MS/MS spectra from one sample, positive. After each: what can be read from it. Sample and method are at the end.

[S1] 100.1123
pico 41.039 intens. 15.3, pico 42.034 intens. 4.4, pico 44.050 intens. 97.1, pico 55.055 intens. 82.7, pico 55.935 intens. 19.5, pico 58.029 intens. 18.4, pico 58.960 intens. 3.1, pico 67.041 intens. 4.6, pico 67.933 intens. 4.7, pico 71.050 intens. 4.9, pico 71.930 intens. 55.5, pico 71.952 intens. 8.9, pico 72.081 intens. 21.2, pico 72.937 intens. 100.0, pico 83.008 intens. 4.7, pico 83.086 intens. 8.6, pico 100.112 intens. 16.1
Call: Likely formula C6H13N ([M+H]+, ion C6H14N+). (p = 0.97). Retention time: 15.4 min.
Peak formulas, by exact mass: 41.039 = C3H5+ loss of C3H9N; 42.034 = C2H4N+ loss of C4H10; 44.050 = C2H6N+ loss of C4H8; 55.055 = C4H7+ loss of C2H7N; 72.081 = C4H10N+ loss of C2H4; 83.086 = C6H11+ loss of NH3; 100.112 = precursor
Possible structures for C6H13N [M+H]+ (probability): CC1CCCCN1 (0.23); 4-Methylpiperidine, CC1CCNCC1 (0.06); Hexamethyleneimine, C1CCCNCC1 (0.05); Cyclohexylamine, NC1CCCCC1 (0.05); not listed (0.61)

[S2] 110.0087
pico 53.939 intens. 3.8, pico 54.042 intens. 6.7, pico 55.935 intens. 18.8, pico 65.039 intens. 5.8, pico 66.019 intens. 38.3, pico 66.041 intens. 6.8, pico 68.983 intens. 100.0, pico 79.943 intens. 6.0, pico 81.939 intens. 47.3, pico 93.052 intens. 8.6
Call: Reads as inorganic or metal-containing ion. (p = 0.80). Retention time: 15.4 min.

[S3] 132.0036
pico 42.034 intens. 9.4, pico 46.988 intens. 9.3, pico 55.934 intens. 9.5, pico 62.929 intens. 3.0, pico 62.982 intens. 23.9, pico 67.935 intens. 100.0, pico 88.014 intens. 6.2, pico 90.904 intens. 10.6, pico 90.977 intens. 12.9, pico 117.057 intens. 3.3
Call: Reads as inorganic or metal-containing ion. (p = 0.80). Retention time: 15.6 min.

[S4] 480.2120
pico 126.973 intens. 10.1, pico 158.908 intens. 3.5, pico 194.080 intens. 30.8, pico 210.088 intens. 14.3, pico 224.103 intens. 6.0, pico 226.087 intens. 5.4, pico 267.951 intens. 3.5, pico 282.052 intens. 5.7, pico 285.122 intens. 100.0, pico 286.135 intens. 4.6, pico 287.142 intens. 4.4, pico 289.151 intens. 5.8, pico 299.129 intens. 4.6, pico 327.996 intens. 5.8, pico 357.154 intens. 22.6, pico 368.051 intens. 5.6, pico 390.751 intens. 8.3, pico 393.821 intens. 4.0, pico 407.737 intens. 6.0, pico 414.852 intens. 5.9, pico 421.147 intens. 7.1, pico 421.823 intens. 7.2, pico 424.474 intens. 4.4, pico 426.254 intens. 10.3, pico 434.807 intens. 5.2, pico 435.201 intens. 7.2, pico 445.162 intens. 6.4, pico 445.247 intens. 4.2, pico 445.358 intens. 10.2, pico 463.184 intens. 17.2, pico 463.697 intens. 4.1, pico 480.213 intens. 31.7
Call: Likely formula C26H29N3O6 ([M+H]+, ion C26H30N3O6+). A better scan would help confirm this. (p = 0.80). Retention time: 15.0 min.
Peak formulas, by exact mass: 194.080 = C10H12NO3+; 224.103 = C10H14N3O3+; 226.087 = C14H12NO2+; 282.052 = C14H8N3O4+; 285.122 = C16H17N2O3+; 286.135 = C19H16N3+; 287.142 = C21H19O+; 299.129 = C18H19O4+; 463.184 = C26H27N2O6+ loss of NH3; 480.213 = precursor
Possible structures for C26H29N3O6 [M+H]+ (probability): C=CC1=C(C)C(=Cc2[nH]c(Cc3[nH]c(C=O)c(C)c3CCC(=O)O)c(CCC(=O)O)c2C)NC1=O (0.09); C=CC1=C(C)C(=O)NC1=Cc1[nH]c(Cc2[nH]c(C=O)c(C)c2CCC(=O)O)c(CCC(=O)O)c1C (0.07); not listed (0.84)

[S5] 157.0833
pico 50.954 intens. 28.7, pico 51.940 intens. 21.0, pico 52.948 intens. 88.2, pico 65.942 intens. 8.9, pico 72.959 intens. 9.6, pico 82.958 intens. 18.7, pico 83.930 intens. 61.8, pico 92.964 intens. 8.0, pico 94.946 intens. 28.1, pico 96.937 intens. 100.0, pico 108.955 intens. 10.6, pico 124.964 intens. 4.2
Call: Reads as inorganic or metal-containing ion. (p = 0.80). Retention time: 15.3 min.

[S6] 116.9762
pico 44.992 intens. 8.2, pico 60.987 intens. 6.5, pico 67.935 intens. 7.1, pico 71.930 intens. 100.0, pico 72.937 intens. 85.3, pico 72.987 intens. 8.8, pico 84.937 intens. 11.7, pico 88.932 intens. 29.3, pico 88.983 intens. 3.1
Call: Reads as inorganic or metal-containing ion. (p = 0.80). Retention time: 15.5 min.

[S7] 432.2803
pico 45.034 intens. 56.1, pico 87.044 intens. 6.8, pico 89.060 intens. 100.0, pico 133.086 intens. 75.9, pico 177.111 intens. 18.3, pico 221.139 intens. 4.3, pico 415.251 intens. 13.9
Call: Likely Nonaethylene glycol, OCCOCCOCCOCCOCCOCCOCCOCCOCCO (C18H38O10, [M+NH4]+). Class: Organooxygen compounds. (p = 0.86). Retention time: 15.1 min.
Peak formulas, by exact mass: 45.034 = C2H5O+; 87.044 = C4H7O2+; 89.060 = C4H9O2+ (piece *CCOCCO); 133.086 = C6H13O3+ (piece *CCOCCOCCO); 177.111 = C8H17O4+ (piece *CCOCCOCCOCCO); 221.139 = C10H21O5+ (piece *CCOCCOCCOCCOCCO); 415.251 = C18H39O10+ loss of NH3
Possible structures for C18H38O10 [M+NH4]+ (probability): Nonaethylene glycol, OCCOCCOCCOCCOCCOCCOCCOCCOCCO (0.86); not listed (0.14)

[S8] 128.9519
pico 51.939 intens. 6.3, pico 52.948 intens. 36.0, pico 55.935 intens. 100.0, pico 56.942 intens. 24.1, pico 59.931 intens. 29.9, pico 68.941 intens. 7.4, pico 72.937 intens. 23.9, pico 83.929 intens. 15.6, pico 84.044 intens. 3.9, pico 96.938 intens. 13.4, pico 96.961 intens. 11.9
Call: Reads as inorganic or metal-containing ion. (p = 0.80). Retention time: 15.3 min.

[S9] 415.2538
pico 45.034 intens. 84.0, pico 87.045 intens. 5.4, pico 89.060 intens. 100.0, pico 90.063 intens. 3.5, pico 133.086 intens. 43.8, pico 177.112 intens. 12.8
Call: Likely Nonaethylene glycol, OCCOCCOCCOCCOCCOCCOCCOCCOCCO (C18H38O10, [M+H]+). Class: Organooxygen compounds. (p = 0.72). Retention time: 15.1 min.
Peak formulas, by exact mass: 45.034 = C2H5O+; 87.045 = C4H7O2+; 89.060 = C4H9O2+ (piece *CCOCCO); 133.086 = C6H13O3+ (piece *CCOCCOCCO); 177.112 = C8H17O4+ (piece *CCOCCOCCOCCO)
Possible structures for C18H38O10 [M+H]+ (probability): Nonaethylene glycol, OCCOCCOCCOCCOCCOCCOCCOCCOCCO (0.72); not listed (0.28)

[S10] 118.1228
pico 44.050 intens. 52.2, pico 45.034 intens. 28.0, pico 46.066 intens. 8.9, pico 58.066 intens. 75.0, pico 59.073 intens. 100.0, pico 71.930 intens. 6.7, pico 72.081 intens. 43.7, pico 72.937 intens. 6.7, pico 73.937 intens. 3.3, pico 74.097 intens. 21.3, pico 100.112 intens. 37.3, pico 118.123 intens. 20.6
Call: Likely N,N-Diethylethanolamine, CCN(CC)CCO (C6H15NO, [M+H]+). Class: Organonitrogen compounds. (p = 0.80). Retention time: 15.2 min.
Peak formulas, by exact mass: 44.050 = C2H6N+ loss of C4H10O; 45.034 = C2H5O+ loss of C4H11N; 46.066 = C2H8N+ loss of C4H8O; 58.066 = C3H8N+ loss of C3H8O; 72.081 = C4H10N+ loss of C2H6O; 74.097 = C4H12N+ loss of C2H4O; 100.112 = C6H14N+ loss of H2O; 118.123 = precursor
Possible structures for C6H15NO [M+H]+ (probability): N,N-Diethylethanolamine, CCN(CC)CCO (0.80); not listed (0.20)

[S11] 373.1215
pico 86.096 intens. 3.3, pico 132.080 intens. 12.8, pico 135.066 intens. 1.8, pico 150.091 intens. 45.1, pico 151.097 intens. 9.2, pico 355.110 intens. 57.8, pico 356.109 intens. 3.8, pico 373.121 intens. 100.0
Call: Likely Hydroxypioglitazone, CC(O)c1ccc(CCOc2ccc(CC3SC(=O)NC3=O)cc2)nc1 (C19H20N2O4S, [M+H]+). Class: Phenol ethers. (p = 0.83). Retention time: 15.5 min.
Peak formulas, by exact mass: 86.096 = C5H12N+; 132.080 = C9H10N+; 150.091 = C9H12NO+ (piece *CCc1ccc(C(C)O)cn1); 355.110 = C19H19N2O3S+ loss of H2O; 373.121 = precursor
Possible structures for C19H20N2O4S [M+H]+ (probability): Hydroxypioglitazone, CC(O)c1ccc(CCOc2ccc(CC3SC(=O)NC3=O)cc2)nc1 (0.83); CCc1ccc(C(O)COc2ccc(CC3SC(=O)NC3=O)cc2)nc1 (0.06); not listed (0.11)

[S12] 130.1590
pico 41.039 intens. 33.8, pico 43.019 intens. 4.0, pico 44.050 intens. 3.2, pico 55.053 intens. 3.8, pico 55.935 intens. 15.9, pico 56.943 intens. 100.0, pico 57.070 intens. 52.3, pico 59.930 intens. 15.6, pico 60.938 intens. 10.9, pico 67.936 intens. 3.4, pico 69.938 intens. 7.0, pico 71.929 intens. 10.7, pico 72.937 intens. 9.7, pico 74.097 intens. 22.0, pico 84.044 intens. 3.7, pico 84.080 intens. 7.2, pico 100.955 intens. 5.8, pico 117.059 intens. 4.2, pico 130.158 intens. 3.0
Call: Ion formula C8H20N+; adduct and structure open. Possibly formed in the source. Much of the strong signal is not assigned to this ion. Retention time: 15.3 min.

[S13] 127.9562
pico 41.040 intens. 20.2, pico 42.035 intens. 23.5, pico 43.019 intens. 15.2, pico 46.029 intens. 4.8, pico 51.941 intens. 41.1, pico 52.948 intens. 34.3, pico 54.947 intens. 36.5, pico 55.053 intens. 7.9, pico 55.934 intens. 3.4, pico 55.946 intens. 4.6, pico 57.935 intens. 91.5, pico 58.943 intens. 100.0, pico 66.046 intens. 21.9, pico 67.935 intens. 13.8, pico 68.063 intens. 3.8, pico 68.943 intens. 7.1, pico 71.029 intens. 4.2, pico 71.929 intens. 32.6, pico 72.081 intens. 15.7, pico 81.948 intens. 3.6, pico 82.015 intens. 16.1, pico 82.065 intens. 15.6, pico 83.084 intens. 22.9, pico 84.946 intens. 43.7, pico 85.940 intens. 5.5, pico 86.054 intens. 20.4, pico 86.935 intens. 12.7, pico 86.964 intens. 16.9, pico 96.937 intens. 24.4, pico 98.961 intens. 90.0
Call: Reads as inorganic or metal-containing ion. (p = 0.80). Retention time: 15.7 min.

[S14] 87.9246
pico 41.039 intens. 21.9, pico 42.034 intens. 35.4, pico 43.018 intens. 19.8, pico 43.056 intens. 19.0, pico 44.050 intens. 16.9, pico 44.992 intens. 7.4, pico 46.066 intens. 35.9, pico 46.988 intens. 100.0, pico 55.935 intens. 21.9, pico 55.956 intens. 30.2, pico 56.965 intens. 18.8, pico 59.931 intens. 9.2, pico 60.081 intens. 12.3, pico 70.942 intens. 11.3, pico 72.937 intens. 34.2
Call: Reads as inorganic or metal-containing ion. (p = 0.80). Retention time: 15.5 min.

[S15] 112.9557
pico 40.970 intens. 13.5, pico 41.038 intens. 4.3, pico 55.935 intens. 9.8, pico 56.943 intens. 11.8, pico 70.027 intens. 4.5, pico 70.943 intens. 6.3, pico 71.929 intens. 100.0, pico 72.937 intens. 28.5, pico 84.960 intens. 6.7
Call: Reads as inorganic or metal-containing ion. (p = 0.80). Retention time: 15.5 min.

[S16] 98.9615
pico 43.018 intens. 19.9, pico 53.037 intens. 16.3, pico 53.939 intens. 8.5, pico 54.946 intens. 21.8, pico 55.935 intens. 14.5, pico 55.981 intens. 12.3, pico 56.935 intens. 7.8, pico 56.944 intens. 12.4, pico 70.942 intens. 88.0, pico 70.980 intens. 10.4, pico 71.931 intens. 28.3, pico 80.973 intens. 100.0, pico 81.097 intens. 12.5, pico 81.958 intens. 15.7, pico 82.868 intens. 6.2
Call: Reads as inorganic or metal-containing ion. (p = 0.80). Retention time: 15.1 min.

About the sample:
Source: Homo sapiens
Instrument: 6545 Q-TOF LC/MS
Dataset: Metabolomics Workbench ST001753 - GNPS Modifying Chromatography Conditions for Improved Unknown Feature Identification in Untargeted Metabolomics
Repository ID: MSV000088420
